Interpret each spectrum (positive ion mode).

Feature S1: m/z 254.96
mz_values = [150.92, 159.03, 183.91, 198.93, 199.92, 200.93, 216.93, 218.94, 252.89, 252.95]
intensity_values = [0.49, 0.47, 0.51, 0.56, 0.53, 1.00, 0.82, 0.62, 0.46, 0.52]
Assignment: Reads as inorganic or metal-containing ion. (p = 0.65). Retention 147 s.

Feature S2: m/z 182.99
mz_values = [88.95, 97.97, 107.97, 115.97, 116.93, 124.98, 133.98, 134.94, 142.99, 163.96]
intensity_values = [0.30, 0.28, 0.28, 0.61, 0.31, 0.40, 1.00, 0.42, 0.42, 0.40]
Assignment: Reads as inorganic or metal-containing ion. (p = 0.65). Retention 136 s.

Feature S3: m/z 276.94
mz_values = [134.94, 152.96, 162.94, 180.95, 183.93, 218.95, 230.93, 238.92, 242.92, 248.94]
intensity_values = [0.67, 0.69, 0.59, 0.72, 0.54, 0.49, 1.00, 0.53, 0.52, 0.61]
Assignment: Reads as inorganic or metal-containing ion. (p = 0.65). Retention 137 s.

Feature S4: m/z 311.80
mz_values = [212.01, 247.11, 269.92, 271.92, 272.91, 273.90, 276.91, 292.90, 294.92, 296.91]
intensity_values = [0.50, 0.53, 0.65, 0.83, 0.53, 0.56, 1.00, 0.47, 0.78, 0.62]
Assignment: Reads as inorganic or metal-containing ion. (p = 0.65). Retention 138 s.

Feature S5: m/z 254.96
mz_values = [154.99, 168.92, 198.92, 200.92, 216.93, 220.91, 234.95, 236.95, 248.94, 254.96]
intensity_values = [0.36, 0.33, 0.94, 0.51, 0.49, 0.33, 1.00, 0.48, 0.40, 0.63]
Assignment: Reads as inorganic or metal-containing ion. (p = 0.65). Retention 148 s.

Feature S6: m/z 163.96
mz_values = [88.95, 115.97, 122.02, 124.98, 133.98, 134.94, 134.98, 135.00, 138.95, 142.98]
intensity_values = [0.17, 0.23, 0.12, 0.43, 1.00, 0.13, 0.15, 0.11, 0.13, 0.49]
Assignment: Reads as inorganic or metal-containing ion. (p = 0.80). Retention 136 s.

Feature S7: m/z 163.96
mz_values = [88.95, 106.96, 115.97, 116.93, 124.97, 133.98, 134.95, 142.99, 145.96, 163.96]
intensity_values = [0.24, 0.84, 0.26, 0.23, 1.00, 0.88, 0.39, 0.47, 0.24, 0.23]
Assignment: Reads as inorganic or metal-containing ion. (p = 0.65). Retention 182 s.

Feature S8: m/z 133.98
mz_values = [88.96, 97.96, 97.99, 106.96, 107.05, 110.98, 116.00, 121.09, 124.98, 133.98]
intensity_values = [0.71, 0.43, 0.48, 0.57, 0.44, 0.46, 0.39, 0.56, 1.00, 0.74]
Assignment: Reads as inorganic or metal-containing ion. (p = 0.65). Retention 180 s.

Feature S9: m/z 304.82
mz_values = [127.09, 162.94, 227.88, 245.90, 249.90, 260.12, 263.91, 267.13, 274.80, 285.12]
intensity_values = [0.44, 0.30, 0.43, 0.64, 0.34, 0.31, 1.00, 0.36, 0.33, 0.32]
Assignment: Reads as inorganic or metal-containing ion. (p = 0.65). Retention 149 s.

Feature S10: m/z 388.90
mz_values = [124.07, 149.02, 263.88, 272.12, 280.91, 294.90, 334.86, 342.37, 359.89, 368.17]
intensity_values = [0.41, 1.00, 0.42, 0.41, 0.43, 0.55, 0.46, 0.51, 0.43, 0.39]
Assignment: Reads as inorganic or metal-containing ion. (p = 0.65). Retention 144 s.

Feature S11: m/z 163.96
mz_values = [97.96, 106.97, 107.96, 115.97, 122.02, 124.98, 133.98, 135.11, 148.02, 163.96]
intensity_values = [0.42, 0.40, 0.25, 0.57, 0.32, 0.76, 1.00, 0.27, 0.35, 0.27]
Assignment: Reads as inorganic or metal-containing ion. (p = 0.65). Retention 187 s.

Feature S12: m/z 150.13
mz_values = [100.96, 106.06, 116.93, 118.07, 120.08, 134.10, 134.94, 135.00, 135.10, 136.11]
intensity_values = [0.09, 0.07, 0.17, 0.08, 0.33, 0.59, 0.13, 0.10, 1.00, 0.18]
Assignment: Ion formula probably C10H16N+. A better scan would help confirm this. (p = 0.89). Retention 175 s.

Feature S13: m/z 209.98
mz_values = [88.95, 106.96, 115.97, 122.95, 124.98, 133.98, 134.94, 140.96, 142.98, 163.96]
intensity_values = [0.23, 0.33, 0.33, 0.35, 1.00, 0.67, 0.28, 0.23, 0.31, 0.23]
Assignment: Reads as inorganic or metal-containing ion. (p = 0.65). Retention 135 s.

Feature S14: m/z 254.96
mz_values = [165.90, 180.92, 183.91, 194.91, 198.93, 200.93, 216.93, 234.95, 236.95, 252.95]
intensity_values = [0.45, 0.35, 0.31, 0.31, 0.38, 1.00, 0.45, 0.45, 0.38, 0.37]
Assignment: Reads as inorganic or metal-containing ion. (p = 0.65). Retention 125 s.

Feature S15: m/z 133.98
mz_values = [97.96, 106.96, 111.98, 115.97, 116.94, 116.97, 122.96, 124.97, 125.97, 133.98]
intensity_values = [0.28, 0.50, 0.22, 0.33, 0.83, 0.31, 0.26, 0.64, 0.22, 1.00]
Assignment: Reads as inorganic or metal-containing ion. (p = 0.80). Retention 128 s.

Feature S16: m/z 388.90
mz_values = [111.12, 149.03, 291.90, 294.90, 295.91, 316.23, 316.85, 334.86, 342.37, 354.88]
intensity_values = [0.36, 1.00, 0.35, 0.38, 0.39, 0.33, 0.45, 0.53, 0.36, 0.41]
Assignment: Reads as inorganic or metal-containing ion. (p = 0.65). Retention 145 s.

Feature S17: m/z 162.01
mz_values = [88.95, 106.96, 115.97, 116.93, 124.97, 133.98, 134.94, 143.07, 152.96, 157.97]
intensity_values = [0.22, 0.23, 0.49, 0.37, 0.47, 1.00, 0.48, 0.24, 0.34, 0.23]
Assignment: Reads as inorganic or metal-containing ion. (p = 0.80). Retention 198 s.

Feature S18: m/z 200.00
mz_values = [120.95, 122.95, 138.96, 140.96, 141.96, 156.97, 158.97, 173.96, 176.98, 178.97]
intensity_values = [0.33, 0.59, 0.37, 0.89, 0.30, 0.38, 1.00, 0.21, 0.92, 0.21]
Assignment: Reads as inorganic or metal-containing ion. (p = 0.80). Retention 183 s.

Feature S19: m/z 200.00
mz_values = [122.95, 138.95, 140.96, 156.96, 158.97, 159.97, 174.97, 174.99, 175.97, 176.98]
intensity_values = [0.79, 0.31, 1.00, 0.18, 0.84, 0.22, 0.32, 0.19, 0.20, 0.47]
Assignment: Reads as inorganic or metal-containing ion. (p = 0.80). Retention 182 s.

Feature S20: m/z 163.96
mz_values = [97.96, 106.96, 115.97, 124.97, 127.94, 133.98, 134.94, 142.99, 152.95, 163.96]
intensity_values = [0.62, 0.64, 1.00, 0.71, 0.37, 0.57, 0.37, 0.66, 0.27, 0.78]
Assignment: Reads as inorganic or metal-containing ion. (p = 0.80). Retention 189 s.

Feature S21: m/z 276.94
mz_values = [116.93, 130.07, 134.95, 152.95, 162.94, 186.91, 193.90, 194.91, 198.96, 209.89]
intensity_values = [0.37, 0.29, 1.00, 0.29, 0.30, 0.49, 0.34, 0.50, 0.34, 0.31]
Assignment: Reads as inorganic or metal-containing ion. (p = 0.65). Retention 127 s.

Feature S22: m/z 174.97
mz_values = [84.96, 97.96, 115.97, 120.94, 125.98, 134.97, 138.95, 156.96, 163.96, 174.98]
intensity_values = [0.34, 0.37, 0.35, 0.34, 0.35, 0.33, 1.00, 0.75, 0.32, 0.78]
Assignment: Reads as inorganic or metal-containing ion. (p = 0.65). Retention 189 s.

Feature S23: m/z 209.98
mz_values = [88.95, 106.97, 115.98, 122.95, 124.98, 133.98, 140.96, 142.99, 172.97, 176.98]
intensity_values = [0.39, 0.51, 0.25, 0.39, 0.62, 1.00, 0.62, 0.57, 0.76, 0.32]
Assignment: Reads as inorganic or metal-containing ion. (p = 0.65). Retention 130 s.

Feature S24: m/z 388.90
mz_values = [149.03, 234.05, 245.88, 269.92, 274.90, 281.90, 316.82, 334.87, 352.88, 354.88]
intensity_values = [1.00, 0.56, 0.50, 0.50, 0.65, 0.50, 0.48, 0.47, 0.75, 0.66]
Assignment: Reads as inorganic or metal-containing ion. (p = 0.65). Retention 131 s.

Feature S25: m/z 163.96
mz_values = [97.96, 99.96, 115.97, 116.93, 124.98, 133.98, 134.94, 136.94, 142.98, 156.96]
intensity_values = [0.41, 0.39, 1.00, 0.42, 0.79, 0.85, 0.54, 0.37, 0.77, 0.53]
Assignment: Reads as inorganic or metal-containing ion. (p = 0.65). Retention 186 s.

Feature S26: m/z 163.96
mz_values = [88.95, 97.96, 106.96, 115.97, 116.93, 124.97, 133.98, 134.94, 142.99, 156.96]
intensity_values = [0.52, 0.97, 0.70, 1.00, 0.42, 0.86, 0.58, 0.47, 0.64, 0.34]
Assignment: Reads as inorganic or metal-containing ion. (p = 0.65). Retention 201 s.

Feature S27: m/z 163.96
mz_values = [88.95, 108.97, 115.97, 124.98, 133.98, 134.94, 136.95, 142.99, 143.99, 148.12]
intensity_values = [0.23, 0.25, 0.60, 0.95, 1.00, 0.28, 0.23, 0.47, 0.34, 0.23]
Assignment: Reads as inorganic or metal-containing ion. (p = 0.65). Retention 192 s.

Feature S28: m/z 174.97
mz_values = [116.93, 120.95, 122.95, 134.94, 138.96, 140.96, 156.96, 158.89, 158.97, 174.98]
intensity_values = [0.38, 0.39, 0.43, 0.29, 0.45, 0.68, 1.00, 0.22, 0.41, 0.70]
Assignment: Reads as inorganic or metal-containing ion. (p = 0.65). Retention 122 s.

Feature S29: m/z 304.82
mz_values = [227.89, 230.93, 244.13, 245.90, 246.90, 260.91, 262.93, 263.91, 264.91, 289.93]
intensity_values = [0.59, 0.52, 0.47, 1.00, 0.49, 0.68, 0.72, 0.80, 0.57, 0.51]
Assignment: Reads as inorganic or metal-containing ion. (p = 0.65). Retention 145 s.

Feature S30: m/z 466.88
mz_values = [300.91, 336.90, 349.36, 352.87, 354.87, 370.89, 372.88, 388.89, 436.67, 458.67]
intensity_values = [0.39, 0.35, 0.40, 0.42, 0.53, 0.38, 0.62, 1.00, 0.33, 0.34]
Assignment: Reads as inorganic or metal-containing ion. (p = 0.65). Retention 123 s.

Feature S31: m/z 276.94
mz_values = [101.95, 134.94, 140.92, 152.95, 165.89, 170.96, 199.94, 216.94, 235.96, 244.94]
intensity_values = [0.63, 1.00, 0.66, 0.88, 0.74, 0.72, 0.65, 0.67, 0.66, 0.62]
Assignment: Reads as inorganic or metal-containing ion. (p = 0.65). Retention 122 s.

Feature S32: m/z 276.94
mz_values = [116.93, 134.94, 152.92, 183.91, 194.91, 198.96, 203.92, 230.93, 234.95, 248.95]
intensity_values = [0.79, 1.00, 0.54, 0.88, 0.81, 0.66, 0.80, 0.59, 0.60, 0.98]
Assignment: Reads as inorganic or metal-containing ion. (p = 0.65). Retention 139 s.

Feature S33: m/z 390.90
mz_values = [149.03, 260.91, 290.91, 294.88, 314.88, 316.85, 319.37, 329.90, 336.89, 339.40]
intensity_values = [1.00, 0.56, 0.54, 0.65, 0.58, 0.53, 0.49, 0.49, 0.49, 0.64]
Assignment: Reads as inorganic or metal-containing ion. (p = 0.65). Retention 142 s.

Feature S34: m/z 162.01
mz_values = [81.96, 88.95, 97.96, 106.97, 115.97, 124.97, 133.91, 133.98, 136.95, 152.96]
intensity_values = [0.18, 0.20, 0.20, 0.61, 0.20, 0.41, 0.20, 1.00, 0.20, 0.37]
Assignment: Reads as inorganic or metal-containing ion. (p = 0.80). Retention 154 s.

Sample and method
Organism: Homo sapiens
Instrument: maXis
Sample metadata: method: Bruker maXis qTOF, positive mode, LC-MS/MS; extract: ethyl acetate then methanol; material: sputum; clinical group: cystic fibrosis
Data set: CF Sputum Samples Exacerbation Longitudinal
